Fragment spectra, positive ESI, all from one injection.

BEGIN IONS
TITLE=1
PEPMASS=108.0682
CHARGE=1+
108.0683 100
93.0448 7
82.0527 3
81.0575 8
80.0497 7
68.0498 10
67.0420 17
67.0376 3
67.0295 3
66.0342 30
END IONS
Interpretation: Neutral losses: HCN to 81.0575. By mass alone: 93.0448 C5H5N2+, 80.0497 C5H6N+, 68.0498 C4H6N+, 67.0295 C3H3N2+, 66.0342 C4H4N+. Observed at 430 s.

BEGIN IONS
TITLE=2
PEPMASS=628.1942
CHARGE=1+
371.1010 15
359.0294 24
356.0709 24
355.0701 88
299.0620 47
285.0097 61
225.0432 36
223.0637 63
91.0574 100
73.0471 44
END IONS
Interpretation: Likely siloxane background ion. Observed at 439 s.

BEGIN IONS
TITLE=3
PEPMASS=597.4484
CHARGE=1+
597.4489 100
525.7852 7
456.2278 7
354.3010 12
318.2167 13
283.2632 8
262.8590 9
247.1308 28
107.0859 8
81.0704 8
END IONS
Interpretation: By mass alone: 107.0859 C8H11+, 81.0704 C6H9+. Observed at 444 s.

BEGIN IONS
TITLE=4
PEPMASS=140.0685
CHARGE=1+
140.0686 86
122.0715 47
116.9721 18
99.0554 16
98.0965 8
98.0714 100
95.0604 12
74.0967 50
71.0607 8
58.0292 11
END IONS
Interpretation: By mass alone: 99.0554 C4H7N2O+, 98.0714 C4H8N3+, 95.0604 C5H7N2+, 71.0607 C3H7N2+, 58.0292 C2H4NO+. Observed at 429 s.

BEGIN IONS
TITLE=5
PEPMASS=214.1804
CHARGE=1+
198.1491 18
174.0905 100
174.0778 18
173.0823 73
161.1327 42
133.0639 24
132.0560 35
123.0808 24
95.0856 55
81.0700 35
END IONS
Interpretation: C12H24NO2+; most likely C12H20O2 as [M+NH4]+. No structure assigned. Much of the strong signal is not assigned to this ion. Observed at 440 s.

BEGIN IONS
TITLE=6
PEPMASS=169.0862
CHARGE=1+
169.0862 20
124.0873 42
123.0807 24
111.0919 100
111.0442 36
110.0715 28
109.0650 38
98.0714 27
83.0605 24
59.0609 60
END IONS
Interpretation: Neutral losses: CH2O2 to 123.0807, C2H4O2 to 109.0650. By mass alone: 124.0873 C6H10N3+, 123.0807 C8H11O+, 111.0919 C6H11N2+, 111.0442 C6H7O2+, 110.0715 C5H8N3+, 109.0650 C7H9O+, 98.0714 C4H8N3+, 59.0609 C2H7N2+. Observed at 433 s.

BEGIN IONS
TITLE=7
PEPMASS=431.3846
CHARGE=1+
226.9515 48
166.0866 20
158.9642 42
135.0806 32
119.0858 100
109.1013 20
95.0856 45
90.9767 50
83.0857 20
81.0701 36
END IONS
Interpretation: By mass alone: 166.0866 C9H12NO2+, 135.0806 C9H11O+, 119.0858 C9H11+, 109.1013 C8H13+, 95.0856 C7H11+, 83.0857 C6H11+, 81.0701 C6H9+. Observed at 417 s.

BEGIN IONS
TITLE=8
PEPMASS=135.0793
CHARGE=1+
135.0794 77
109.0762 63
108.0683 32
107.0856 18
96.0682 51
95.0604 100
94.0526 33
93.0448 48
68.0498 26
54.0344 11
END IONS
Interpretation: Neutral losses: HCN to 108.0683, CO to 107.0856. By mass alone: 107.0856 C8H11+, 95.0604 C5H7N2+, 93.0448 C5H5N2+, 68.0498 C4H6N+. Observed at 431 s.

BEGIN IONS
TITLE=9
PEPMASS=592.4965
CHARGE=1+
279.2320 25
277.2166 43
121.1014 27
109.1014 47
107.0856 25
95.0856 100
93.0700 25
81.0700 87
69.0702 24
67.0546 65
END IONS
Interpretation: C36H66NO5+; most likely C36H62O5 as [M+NH4]+. No structure assigned. Observed at 429 s.
Assigned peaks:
- 67.0546 C5H7+
- 69.0702 C5H9+
- 81.0700 C6H9+
- 93.0700 C7H9+
- 95.0856 C7H11+
- 107.0856 C8H11+
- 109.1014 C8H13+
- 121.1014 C9H13+
- 277.2166 C18H29O2+
- 279.2320 C18H31O2+

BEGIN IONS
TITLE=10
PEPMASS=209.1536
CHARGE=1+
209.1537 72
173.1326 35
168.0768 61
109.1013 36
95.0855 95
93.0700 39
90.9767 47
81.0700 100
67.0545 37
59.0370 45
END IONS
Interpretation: Neutral losses: 2 H2O to 173.1326. By mass alone: 109.1013 C8H13+, 95.0855 C7H11+, 93.0700 C7H9+, 81.0700 C6H9+, 67.0545 C5H7+. Observed at 428 s.

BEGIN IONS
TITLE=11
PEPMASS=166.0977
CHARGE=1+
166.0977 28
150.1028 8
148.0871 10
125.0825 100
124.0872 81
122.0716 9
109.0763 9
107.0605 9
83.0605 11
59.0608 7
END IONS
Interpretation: C8H12N3O+; most likely C8H11N3O as [M+H]+. No structure assigned. Observed at 433 s.

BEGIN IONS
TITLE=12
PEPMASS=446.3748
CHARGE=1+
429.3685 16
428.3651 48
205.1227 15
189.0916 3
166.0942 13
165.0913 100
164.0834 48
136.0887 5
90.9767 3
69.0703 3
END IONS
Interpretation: Tentative formulas, best first: C27H48N3O2+ (79% of fragment height). Top candidate: [M+H]+ of C27H47N3O2. Assuming C27H48N3O2+: peaks explained: 428.3651 C27H46N3O+, 205.1227 C13H17O2+, 165.0913 C10H13O2+. Neutral losses: H2O to 428.3651. Observed at 438 s.

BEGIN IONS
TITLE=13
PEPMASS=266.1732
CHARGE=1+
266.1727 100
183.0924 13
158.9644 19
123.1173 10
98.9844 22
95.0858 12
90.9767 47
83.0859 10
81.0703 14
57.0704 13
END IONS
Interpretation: Tentative composition C13H25NNaO3+. This ion alone may not settle the call. Observed at 446 s.

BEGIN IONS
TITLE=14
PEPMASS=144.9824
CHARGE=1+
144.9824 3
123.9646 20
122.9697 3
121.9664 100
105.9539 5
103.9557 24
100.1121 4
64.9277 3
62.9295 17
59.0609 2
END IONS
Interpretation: Likely inorganic or metal-containing ion. Observed at 437 s.

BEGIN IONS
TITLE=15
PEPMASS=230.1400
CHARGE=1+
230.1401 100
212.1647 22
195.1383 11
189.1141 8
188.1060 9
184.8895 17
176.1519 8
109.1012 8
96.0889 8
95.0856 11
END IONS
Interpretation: Tentative composition C12H16N5+. This spectrum alone may not be enough to confirm it. Observed at 436 s.

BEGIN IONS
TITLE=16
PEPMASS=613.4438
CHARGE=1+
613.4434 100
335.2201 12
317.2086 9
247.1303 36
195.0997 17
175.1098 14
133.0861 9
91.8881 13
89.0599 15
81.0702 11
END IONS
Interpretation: Tentative composition C36H62NaO6+. Observed at 426 s.
Assigned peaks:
- 81.0702 C6H9+
- 175.1098 C10H16NaO+
- 195.0997 C9H16NaO3+
- 247.1303 C13H20NaO3+
- 317.2086 C18H30NaO3+
- 335.2201 C18H32NaO4+
- 613.4434 C36H62NaO6+ (precursor)

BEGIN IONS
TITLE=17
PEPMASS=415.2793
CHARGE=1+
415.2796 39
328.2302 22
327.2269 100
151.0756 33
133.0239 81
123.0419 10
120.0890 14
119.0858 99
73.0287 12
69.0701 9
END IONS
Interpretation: By mass alone: 151.0756 C9H11O2+, 119.0858 C9H11+, 73.0287 C3H5O2+, 69.0701 C5H9+. Observed at 427 s.

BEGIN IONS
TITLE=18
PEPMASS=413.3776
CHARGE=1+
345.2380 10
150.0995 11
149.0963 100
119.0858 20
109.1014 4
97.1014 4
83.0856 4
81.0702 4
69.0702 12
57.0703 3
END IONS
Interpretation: C29H49O+; most likely C29H48O as [M+H]+. No structure assigned. Observed at 418 s.
Candidates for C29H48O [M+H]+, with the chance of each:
- CC(C)=CCCC(C)CCCC(C)CCCC1(C)CCc2c(C)cc(C)c(C)c2O1 (in silico), p=0.10
- not listed, p=0.90
Assigned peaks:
- 69.0702 C5H9+
- 109.1014 C8H13+
- 119.0858 C9H11+
- 149.0963 C10H13O+

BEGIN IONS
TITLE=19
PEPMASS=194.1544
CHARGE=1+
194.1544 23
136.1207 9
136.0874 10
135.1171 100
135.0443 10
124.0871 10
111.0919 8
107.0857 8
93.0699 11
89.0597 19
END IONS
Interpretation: Tentative composition C12H20NO+. This spectrum alone may not be enough to confirm it. Observed at 430 s.
Assigned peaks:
- 93.0699 C7H9+
- 107.0857 C8H11+ loss of C4H9NO
- 135.1171 C10H15+ loss of C2H5NO
- 194.1544 C12H20NO+ (precursor)

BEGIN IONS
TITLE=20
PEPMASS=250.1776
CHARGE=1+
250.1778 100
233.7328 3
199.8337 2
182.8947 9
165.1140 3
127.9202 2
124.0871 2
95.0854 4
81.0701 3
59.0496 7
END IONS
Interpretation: The ion is C13H25NNaO2+. This ion alone may not settle the call. Observed at 427 s.

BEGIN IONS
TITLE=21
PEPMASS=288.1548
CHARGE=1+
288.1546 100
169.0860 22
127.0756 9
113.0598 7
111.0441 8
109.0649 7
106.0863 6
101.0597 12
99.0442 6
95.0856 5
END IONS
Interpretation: By mass alone: 127.0756 C7H11O2+, 113.0598 C6H9O2+, 111.0441 C6H7O2+, 109.0649 C7H9O+, 106.0863 C4H12NO2+, 101.0597 C5H9O2+, 99.0442 C5H7O2+, 95.0856 C7H11+. Observed at 426 s.

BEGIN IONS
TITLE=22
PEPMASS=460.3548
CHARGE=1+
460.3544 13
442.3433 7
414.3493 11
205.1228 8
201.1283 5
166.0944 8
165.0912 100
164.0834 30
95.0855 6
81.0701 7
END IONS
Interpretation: Tentative formulas, best first: C25H51NO4P+ (80% of fragment height); C27H46N3O3+ (88% of fragment height). Top candidate: [M+H]+ of C25H50NO4P. Assuming C25H51NO4P+: main product ions: 201.1283 C14H17O+, 95.0855 C7H11+, 81.0701 C6H9+. Neutral losses: CH2O2 to 414.3493. Observed at 424 s.

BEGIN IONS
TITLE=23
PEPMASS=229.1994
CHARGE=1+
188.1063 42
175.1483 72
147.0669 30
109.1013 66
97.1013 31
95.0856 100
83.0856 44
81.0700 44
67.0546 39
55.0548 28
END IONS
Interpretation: Tentatively 13-aminotridec-8-enoic acid, NCCCCC=CCCCCCCC(=O)O or a related isomer (C13H25NO2, [M+H]+). Likely class: Fatty Acyls. The selected precursor is its M+1 isotope peak. Observed at 441 s.

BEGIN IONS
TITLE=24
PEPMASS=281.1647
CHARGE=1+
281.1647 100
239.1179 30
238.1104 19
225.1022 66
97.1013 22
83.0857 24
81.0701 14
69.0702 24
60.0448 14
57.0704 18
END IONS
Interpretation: C18H21N2O+; most likely C18H20N2O as [M+H]+. No structure assigned. A better scan would help confirm this. Observed at 437 s.
Assigned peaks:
- 57.0704 C4H9+
- 60.0448 C2H6NO+
- 69.0702 C5H9+
- 81.0701 C6H9+
- 83.0857 C6H11+
- 97.1013 C7H13+
- 225.1022 C14H13N2O+ loss of C4H8
- 238.1104 C15H14N2O+•
- 239.1179 C15H15N2O+ loss of C3H6
- 281.1647 C18H21N2O+ (precursor)

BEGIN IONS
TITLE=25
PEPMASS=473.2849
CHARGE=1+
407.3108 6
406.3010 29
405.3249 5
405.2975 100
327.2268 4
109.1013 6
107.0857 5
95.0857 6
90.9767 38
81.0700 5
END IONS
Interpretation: By mass alone: 109.1013 C8H13+, 95.0857 C7H11+, 81.0700 C6H9+. Observed at 426 s.

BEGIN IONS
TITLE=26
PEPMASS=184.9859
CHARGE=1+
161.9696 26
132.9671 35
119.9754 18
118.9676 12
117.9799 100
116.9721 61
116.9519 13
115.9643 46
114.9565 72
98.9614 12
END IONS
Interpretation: Likely inorganic or metal-containing ion. A better scan would help confirm this. Observed at 442 s.

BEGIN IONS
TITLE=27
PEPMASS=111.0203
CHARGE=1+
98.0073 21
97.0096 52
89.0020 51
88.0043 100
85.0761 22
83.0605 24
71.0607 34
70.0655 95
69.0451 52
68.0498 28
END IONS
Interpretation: Unknown. Observed at 426 s.

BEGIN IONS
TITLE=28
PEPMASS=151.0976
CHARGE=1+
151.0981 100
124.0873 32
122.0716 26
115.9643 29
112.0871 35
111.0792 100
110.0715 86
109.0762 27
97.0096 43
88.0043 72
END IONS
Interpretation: The ion is C7H11N4+. A better scan would help confirm this. Observed at 419 s.
Assigned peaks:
- 109.0762 C6H9N2+ loss of CH2N2
- 110.0715 C5H8N3+ loss of C2H3N
- 112.0871 C5H10N3+ loss of C2HN
- 122.0716 C6H8N3+ loss of CH3N
- 124.0873 C6H10N3+ loss of HCN
- 151.0981 C7H11N4+ (precursor)

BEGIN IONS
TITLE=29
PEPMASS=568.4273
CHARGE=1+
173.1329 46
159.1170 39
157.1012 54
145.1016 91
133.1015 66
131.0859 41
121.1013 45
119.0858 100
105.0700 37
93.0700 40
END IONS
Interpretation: Tentative formulas, best first: C36H59NO2P+ (100% of fragment height). By mass alone: 173.1329 C13H17+, 159.1170 C12H15+, 157.1012 C12H13+, 145.1016 C11H13+, 133.1015 C10H13+, 131.0859 C10H11+, 121.1013 C9H13+, 119.0858 C9H11+, 105.0700 C8H9+, 93.0700 C7H9+. Observed at 446 s.

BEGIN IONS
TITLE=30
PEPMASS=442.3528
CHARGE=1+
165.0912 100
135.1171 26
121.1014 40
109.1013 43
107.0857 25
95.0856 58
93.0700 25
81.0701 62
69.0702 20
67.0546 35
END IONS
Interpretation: The ion is C25H48NO5+. A better scan would help confirm this. Observed at 420 s.
Assigned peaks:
- 67.0546 C5H7+
- 69.0702 C5H9+
- 81.0701 C6H9+
- 93.0700 C7H9+
- 95.0856 C7H11+
- 107.0857 C8H11+
- 109.1013 C8H13+
- 121.1014 C9H13+
- 135.1171 C10H15+
- 165.0912 C10H13O2+
